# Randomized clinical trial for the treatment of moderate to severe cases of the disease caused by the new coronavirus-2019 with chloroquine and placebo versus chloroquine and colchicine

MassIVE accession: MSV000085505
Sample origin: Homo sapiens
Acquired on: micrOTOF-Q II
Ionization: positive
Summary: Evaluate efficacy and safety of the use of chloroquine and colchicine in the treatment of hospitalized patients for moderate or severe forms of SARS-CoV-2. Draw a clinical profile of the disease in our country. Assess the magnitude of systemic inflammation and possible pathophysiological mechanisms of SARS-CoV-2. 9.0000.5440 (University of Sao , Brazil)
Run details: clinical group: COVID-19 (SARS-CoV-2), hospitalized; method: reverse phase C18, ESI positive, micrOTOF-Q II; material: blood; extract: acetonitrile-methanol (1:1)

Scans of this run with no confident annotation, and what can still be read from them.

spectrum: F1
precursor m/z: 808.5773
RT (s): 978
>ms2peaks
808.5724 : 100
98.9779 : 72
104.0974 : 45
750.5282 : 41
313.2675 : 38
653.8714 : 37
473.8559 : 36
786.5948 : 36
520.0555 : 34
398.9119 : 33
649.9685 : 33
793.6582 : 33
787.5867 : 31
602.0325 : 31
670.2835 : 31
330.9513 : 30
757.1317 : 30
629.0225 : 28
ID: The ion is C44H84NNaO8P+. Another ion of the same compound would help confirm this. Much of the strong signal is not assigned to this ion.

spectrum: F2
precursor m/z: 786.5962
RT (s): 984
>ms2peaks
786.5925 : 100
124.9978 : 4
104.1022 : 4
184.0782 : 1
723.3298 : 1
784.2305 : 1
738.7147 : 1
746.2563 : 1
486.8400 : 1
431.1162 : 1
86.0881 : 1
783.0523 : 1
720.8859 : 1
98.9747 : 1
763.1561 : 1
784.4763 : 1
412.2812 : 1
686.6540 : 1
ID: Best ion formula, uncertain: C44H85NO8P+.

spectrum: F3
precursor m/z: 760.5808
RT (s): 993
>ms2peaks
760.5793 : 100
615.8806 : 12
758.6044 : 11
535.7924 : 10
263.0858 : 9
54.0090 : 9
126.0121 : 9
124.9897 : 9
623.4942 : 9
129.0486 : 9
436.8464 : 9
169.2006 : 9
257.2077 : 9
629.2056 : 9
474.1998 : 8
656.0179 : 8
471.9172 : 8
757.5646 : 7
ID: Best ion formula, uncertain: C42H83NO8P+.

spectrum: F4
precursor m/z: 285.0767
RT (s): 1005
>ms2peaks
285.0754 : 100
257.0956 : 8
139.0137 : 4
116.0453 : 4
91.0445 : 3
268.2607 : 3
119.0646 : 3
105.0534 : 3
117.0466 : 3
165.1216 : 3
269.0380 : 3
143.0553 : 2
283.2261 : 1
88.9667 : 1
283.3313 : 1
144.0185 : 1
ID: Small ions: 105.0534 C4H9O3+. Formula: undetermined. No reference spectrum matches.

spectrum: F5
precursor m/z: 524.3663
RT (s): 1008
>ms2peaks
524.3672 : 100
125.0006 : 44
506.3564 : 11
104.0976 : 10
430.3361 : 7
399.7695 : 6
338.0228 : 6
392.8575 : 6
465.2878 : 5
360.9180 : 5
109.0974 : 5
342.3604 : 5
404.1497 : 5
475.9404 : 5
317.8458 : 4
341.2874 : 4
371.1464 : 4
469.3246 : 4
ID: Best ion formula, uncertain: C26H55NO7P+.

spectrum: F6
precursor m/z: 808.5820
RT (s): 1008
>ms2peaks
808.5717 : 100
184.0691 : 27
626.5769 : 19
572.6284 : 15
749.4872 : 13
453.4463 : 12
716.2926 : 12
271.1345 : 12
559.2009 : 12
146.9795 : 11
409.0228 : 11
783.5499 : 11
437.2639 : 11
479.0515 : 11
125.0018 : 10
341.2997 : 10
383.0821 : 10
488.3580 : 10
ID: Best ion formula, uncertain: C46H83NO8P+.

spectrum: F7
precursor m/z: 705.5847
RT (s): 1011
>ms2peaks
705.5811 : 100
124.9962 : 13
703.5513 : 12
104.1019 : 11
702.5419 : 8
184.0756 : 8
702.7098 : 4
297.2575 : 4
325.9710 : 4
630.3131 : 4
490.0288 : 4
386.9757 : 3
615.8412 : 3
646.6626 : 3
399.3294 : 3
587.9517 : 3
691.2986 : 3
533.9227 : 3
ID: Best ion formula, uncertain: C39H82N2O6P+.

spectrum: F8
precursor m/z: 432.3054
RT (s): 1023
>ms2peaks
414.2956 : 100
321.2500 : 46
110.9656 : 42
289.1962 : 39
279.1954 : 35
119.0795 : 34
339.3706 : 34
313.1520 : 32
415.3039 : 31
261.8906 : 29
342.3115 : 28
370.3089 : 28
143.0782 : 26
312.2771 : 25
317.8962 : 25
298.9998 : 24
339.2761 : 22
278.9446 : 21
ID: Neutral losses: H2O to 414.2956. Small ions: 119.0795 C4H11N2O2+. Formula: undetermined. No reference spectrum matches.

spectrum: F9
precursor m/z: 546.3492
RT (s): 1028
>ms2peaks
546.3562 : 100 <C26H54NNaO7P+ (precursor)>
487.2766 : 44 <C23H45NaO7P+ loss of C3H9N>
104.1034 : 39
414.2978 : 33
488.2482 : 9
415.2987 : 9
175.0994 : 6
432.2935 : 5
489.2781 : 5
463.1797 : 5
105.0428 : 4
408.9863 : 4
321.9632 : 4
348.7389 : 4
301.1211 : 4
315.0233 : 4
322.2816 : 4
414.8675 : 4
ID: A weak lead: LPC 18:0, C26H54NO7P, [M+Na]+. Confidence 0.56.

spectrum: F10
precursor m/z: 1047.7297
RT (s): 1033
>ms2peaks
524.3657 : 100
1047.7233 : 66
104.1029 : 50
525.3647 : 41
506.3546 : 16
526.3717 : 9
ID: The ion is C52H109N2O14P2+. Much of the strong signal is not assigned to this ion.

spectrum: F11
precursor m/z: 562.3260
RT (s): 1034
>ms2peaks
562.3234 : 100 <C26H54KNO7P+ (precursor)>
503.2517 : 97 <C23H45KO7P+ loss of C3H9N>
104.1118 : 42
504.2625 : 27
165.1064 : 10
388.8858 : 10
382.9130 : 8
545.3857 : 8
397.7272 : 7
461.8695 : 7
362.3292 : 7
560.4565 : 6
102.0857 : 6
338.7924 : 6
269.2078 : 5 <C16H29O3+>
491.9227 : 5
303.3427 : 5
551.2981 : 5
ID: A weak lead: LPC 18:0, C26H54NO7P, [M+K]+. Another ion of the same compound would help confirm this. Confidence 0.51.

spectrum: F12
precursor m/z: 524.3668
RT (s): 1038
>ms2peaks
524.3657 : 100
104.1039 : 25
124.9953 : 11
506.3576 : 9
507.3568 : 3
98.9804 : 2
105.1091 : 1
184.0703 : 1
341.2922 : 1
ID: The ion is C26H55NO7P+.

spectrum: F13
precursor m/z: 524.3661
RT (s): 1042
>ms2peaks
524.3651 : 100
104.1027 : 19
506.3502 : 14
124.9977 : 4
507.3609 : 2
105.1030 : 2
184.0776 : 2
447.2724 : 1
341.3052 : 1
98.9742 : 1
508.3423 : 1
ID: The ion is C26H55NO7P+.

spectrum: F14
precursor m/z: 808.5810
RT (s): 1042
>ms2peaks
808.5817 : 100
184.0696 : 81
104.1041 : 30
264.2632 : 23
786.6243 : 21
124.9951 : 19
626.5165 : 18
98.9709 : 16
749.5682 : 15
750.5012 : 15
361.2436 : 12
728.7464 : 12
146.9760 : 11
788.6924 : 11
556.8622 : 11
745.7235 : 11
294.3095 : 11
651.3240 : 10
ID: The ion is C44H84NNaO8P+. Another ion of the same compound would help confirm this.

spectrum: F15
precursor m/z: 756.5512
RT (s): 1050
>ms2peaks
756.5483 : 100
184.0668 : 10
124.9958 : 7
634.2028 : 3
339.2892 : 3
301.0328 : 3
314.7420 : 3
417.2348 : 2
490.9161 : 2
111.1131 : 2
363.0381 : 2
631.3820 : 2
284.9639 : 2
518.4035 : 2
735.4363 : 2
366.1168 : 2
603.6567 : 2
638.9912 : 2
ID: Best ion formula, uncertain: C42H79NO8P+.

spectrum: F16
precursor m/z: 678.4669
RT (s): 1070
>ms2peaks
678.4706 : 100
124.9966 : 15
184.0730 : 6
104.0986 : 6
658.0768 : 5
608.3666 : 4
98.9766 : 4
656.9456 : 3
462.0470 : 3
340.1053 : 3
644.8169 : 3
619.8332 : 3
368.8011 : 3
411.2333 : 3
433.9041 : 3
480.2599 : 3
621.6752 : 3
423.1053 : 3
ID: Best ion formula, uncertain: C35H69NO9P+.

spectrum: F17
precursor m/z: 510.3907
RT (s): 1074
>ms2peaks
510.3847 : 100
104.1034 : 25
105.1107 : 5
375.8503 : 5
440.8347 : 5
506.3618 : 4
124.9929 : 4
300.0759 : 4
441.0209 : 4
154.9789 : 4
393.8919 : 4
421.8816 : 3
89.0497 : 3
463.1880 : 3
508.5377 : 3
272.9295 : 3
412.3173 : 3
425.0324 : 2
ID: Best ion formula, uncertain: C26H57NO6P+.

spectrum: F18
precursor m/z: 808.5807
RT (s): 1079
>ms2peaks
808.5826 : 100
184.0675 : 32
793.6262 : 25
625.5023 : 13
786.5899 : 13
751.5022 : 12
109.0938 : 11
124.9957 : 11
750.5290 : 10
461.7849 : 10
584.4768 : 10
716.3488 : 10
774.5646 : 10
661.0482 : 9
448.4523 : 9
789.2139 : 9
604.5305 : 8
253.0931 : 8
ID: Best ion formula, uncertain: C46H83NO8P+.

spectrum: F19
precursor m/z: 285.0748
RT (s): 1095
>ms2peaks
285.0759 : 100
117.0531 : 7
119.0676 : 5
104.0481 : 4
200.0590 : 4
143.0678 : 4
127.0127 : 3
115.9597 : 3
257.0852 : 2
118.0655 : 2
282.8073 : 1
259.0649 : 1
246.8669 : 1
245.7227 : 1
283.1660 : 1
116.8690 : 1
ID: Small ions: 118.0655 C8H8N+, 117.0531 C5H9O3+. Formula: undetermined. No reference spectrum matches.

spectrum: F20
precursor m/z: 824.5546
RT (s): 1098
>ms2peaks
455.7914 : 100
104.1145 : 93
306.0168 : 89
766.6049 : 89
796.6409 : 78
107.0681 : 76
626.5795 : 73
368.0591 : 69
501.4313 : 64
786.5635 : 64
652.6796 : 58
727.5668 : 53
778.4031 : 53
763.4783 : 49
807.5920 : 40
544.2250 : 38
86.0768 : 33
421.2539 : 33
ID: The ion is C44H84KNO8P+. Another ion of the same compound would help confirm this. Much of the strong signal is not assigned to this ion.

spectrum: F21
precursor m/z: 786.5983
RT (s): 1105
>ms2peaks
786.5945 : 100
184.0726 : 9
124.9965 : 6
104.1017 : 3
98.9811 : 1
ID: The ion is C44H85NO8P+.

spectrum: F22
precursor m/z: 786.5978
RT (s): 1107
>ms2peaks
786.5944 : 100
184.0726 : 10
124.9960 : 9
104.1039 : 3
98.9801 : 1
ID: The ion is C44H85NO8P+.

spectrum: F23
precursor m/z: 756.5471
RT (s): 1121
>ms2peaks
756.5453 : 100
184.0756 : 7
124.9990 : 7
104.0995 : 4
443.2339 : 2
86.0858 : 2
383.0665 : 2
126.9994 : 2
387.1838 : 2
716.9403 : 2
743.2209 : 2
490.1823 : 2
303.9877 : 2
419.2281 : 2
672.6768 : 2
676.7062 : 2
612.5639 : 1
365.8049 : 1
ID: Likely the lipid PC 34:3 (C42H78NO8P, [M+H]+).

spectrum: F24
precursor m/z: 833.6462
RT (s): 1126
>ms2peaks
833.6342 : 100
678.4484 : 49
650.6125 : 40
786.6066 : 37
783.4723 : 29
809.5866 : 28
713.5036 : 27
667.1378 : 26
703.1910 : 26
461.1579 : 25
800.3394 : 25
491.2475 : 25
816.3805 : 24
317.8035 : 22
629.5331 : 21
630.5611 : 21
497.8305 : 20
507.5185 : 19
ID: Best ion formula, uncertain: C47H91N2NaO6P+. Another ion of the same compound would help confirm this. Much of the strong signal is not assigned to this ion.

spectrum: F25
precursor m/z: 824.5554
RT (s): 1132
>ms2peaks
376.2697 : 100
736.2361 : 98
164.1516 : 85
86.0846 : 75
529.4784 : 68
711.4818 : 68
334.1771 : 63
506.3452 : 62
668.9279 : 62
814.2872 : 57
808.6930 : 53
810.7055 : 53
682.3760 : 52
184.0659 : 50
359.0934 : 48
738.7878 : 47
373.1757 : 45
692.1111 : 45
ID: Best ion formula, uncertain: C44H84KNO8P+. Another ion of the same compound would help confirm this.
